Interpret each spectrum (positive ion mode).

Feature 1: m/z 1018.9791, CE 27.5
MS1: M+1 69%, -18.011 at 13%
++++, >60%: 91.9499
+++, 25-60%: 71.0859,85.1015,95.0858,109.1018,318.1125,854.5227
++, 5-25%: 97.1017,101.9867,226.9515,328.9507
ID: Fragments with one fitting formula: 109.1018 C8H13+, 97.1017 C7H13+, 95.0858 C7H11+, 85.1015 C6H13+, 71.0859 C5H11+. Formula: undetermined. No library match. tR 1375 s.

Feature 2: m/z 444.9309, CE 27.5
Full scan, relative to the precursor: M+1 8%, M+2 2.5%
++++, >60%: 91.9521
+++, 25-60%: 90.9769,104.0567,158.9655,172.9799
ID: Likely inorganic or metal-containing ion. Estimated probability 0.80. tR 1395 s.

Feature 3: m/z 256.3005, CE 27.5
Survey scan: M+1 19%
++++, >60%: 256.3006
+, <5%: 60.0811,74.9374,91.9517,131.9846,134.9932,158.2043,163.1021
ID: Tentative composition C17H38N+. tR 1396 s.

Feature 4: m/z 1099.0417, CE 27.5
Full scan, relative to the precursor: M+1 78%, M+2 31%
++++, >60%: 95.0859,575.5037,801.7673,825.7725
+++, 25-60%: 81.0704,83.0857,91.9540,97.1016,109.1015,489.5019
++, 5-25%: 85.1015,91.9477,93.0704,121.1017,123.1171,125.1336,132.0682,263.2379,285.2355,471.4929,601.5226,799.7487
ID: Composition C71H136NO6+; not identified further. Class: Glycerolipids. Estimated probability 0.96. tR 1391 s.
Peak formulas, by exact mass: 81.0704 C6H9+; 83.0857 C6H11+; 85.1015 C6H13+; 93.0704 C7H9+; 95.0859 C7H11+; 97.1016 C7H13+; 109.1015 C8H13+; 121.1017 C9H13+; 123.1171 C9H15+; 125.1336 C9H17+; 263.2379 C18H31O+; 471.4929 C34H63+; 489.5019 C34H65O+; 799.7487 C52H97NO4+•; 801.7673 C53H101O4+; 825.7725 C55H101O4+

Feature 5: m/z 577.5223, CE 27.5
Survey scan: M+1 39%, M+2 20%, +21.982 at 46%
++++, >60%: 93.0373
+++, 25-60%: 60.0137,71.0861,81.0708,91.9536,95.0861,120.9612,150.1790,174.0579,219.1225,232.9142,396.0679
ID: Tentative composition C37H69O4+. A better scan would help confirm this. Some main peaks are unassigned, so the spectrum may be mixed. tR 1376 s.

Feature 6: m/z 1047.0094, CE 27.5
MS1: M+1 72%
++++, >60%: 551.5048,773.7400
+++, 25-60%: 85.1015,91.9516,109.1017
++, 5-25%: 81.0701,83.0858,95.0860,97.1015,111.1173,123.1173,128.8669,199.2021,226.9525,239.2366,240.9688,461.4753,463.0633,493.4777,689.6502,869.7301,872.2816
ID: Fragments with one fitting formula: 123.1173 C9H15+, 111.1173 C8H15+, 109.1017 C8H13+, 97.1015 C7H13+, 95.0860 C7H11+, 85.1015 C6H13+, 83.0858 C6H11+, 81.0701 C6H9+. Formula: undetermined. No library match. tR 1386 s.

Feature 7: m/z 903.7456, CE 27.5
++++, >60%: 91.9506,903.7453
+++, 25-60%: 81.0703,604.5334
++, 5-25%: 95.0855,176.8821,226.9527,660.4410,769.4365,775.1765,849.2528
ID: Tentative composition C57H100NaO6+. Another ion of the same compound would help confirm this. Some main peaks are unassigned, so the spectrum may be mixed. The spectrum may be mixed. tR 1375 s.

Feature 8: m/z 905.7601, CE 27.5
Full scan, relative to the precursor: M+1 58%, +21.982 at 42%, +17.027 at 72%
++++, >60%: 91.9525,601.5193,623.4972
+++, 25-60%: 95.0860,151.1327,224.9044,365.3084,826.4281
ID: Tentative composition C59H101O6+. tR 1394 s.

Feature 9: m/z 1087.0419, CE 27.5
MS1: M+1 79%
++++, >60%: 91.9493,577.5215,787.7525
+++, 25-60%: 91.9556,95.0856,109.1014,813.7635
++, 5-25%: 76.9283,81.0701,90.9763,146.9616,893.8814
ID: Fragments with one fitting formula: 109.1014 C8H13+, 95.0856 C7H11+, 81.0701 C6H9+. Formula: undetermined. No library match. tR 1396 s.

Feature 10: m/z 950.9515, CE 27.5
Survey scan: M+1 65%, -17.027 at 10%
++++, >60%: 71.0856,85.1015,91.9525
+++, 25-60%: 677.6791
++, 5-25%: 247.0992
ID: Fragments with one fitting formula: 85.1015 C6H13+, 71.0856 C5H11+. Formula: undetermined. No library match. tR 1388 s.

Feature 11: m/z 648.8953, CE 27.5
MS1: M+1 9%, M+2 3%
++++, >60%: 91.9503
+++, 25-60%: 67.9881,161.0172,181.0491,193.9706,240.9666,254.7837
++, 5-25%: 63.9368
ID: Likely inorganic or metal-containing ion. Estimated probability 0.65. tR 1381 s.

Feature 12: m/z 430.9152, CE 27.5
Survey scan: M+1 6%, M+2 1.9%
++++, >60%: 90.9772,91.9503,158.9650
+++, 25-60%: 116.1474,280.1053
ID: Likely inorganic or metal-containing ion. Estimated probability 0.65. tR 1395 s.

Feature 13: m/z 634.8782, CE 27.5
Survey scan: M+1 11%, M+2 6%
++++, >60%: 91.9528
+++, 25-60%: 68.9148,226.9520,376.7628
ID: Likely inorganic or metal-containing ion. Estimated probability 0.65. tR 1386 s.

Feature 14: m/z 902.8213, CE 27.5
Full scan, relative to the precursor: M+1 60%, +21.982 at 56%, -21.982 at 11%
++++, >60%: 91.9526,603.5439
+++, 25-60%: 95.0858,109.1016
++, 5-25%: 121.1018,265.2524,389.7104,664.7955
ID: Composition C57H108NO6+; not identified further. Class: Glycerolipids. A better scan would help confirm this. Estimated probability 0.94. tR 1378 s.
Peak formulas, by exact mass: 95.0858 C7H11+; 109.1016 C8H13+; 121.1018 C9H13+; 265.2524 C18H33O+

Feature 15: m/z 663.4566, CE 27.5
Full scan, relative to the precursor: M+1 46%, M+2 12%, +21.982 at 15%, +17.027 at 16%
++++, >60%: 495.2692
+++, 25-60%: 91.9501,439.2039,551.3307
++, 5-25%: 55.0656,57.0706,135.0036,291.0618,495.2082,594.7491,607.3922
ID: Likely Tris(2,4-di-tert-butylphenyl)phosphate, CC(C)(C)c1ccc(OP(=O)(Oc2ccc(C(C)(C)C)cc2C(C)(C)C)Oc2ccc(C(C)(C)C)cc2C(C)(C)C)c(C(C)(C)C)c1 or a close isomer (C42H63O4P, [M+H]+). Estimated probability 0.84. tR 1393 s.
Chance of each structure for C42H63O4P [M+H]+: 0.37 Tris(2,4-di-tert-butylphenyl)phosphate, CC(C)(C)c1ccc(OP(=O)(Oc2ccc(C(C)(C)C)cc2C(C)(C)C)Oc2ccc(C(C)(C)C)cc2C(C)(C)C)c(C(C)(C)C)c1; 0.04 tris(3,5-ditert-butylphenyl) phosphate, CC(C)(C)c1cc(OP(=O)(Oc2cc(C(C)(C)C)cc(C(C)(C)C)c2)Oc2cc(C(C)(C)C)cc(C(C)(C)C)c2)cc(C(C)(C)C)c1; 0.59 something else
Peak formulas, by exact mass: 57.0706 C4H9+; 439.2039 C26H32O4P+; 495.2692 C30H40O4P+; 551.3307 C34H48O4P+; 607.3922 C38H56O4P+ (loss of C4H8)

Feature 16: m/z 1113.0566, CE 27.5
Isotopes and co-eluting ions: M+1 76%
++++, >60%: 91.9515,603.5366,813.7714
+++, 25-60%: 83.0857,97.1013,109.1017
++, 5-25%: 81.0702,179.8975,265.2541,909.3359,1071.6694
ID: Fragments with one fitting formula: 109.1017 C8H13+, 97.1013 C7H13+, 83.0857 C6H11+, 81.0702 C6H9+. Formula: undetermined. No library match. tR 1391 s.

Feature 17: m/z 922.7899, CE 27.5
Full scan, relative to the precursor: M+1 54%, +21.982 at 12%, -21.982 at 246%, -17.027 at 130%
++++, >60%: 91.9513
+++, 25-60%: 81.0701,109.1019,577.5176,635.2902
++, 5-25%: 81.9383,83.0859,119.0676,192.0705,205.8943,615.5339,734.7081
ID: Fragments with one fitting formula: 109.1019 C8H13+, 83.0859 C6H11+, 81.0701 C6H9+. Formula: undetermined. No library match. tR 1393 s.

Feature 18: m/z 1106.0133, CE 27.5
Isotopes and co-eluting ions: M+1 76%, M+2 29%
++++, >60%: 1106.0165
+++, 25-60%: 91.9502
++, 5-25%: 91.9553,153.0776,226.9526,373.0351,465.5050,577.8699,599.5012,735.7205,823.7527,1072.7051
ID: Composition C71H134NaO6+; not identified further. Another ion of the same compound would help confirm this. tR 1404 s.

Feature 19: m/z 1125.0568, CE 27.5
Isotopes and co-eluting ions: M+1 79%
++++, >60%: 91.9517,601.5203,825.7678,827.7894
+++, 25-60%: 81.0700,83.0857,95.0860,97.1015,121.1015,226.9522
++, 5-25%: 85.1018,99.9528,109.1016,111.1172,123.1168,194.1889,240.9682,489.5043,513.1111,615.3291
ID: Fragments with one fitting formula: 123.1168 C9H15+, 121.1015 C9H13+, 111.1172 C8H15+, 109.1016 C8H13+, 97.1015 C7H13+, 95.0860 C7H11+, 85.1018 C6H13+, 83.0857 C6H11+, 81.0700 C6H9+. Formula: undetermined. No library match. tR 1391 s.

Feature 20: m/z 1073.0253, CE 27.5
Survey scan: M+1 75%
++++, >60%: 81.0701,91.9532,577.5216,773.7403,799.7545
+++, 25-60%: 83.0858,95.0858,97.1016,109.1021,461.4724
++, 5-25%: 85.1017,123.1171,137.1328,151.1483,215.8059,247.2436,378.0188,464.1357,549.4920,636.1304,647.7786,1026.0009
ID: Composition C69H134NO6+; not identified further. Estimated probability 0.99. tR 1386 s.
Peak formulas, by exact mass: 81.0701 C6H9+; 83.0858 C6H11+; 85.1017 C6H13+; 95.0858 C7H11+; 97.1016 C7H13+; 109.1021 C8H13+; 123.1171 C9H15+; 137.1328 C10H17+; 151.1483 C11H19+; 247.2436 C18H31+; 461.4724 C32H61O+; 773.7403 C51H97O4+; 799.7545 C53H99O4+

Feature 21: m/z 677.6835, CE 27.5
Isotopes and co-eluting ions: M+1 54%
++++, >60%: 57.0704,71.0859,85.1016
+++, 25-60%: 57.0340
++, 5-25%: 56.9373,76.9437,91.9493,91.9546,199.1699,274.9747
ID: Fragments with one fitting formula: 85.1016 C6H13+, 71.0859 C5H11+, 57.0704 C4H9+, 57.0340 C3H5O+. Candidate ion formulas, none certain: C45H89O3+, score 0.40. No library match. tR 1388 s.

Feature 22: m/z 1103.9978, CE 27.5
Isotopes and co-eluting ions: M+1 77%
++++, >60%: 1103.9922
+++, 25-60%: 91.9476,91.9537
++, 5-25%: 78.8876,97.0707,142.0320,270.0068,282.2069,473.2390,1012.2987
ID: Tentative composition C71H132NaO6+. Another ion of the same compound would help confirm this. Some main peaks are unassigned, so the spectrum may be mixed. tR 1381 s.

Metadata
Organism or sample type: Mus musculus
Instrument: Thermo Q Exactive Orbitrap
Material: blood plasma
Medium: control diet
Treatment: vehicle
This injection: chromatography: Reversed phase; Thermo Acclaim C30 (150 x 2.1mm,3um)
Study: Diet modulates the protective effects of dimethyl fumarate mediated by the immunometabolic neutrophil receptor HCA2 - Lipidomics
